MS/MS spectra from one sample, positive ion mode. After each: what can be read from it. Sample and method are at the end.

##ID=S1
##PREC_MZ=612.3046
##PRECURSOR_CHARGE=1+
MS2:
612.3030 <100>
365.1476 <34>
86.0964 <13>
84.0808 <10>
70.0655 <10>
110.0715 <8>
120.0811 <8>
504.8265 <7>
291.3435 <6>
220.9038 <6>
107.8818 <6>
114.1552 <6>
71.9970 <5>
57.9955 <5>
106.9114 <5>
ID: Ion C34H43N3NaO6+, likely [M+Na]+ of C34H43N3O6; structure open. This ion alone may not settle the call. Eluted at 234 s.

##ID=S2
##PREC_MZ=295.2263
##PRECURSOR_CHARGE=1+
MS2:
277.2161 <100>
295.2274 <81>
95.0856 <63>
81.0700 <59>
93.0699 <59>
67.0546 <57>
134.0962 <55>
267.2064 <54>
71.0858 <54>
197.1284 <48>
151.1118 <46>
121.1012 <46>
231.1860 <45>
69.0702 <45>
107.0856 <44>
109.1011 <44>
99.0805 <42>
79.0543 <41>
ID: Losses from the precursor: H2O to 277.2161. Fragments with one fitting formula: 95.0856 C7H11+, 93.0699 C7H9+, 81.0700 C6H9+. Eluted at 244 s.

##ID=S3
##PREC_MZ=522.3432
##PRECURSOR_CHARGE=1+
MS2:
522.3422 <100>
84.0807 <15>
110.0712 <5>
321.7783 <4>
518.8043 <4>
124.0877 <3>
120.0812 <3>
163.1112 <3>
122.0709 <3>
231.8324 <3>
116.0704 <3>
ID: Ion formula probably C29H48NO7+. This ion alone may not settle the call. Eluted at 245 s.

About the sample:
Sample origin: Mus musculus
MS platform: Q Exactive
Study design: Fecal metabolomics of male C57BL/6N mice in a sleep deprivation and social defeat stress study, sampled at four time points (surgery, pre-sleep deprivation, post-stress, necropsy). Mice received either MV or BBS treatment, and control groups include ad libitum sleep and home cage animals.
Latitude and longitude as deposited: 42.06 N, 87.67 W
Material: stool
Strain: C57BL/6N
Method: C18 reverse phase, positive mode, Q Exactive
Sleep: ad libitum
Extract: methanol-water (1:1)
Time: necropsy
Treatment: BBS (control)
Data set: ONR Primary - Stool
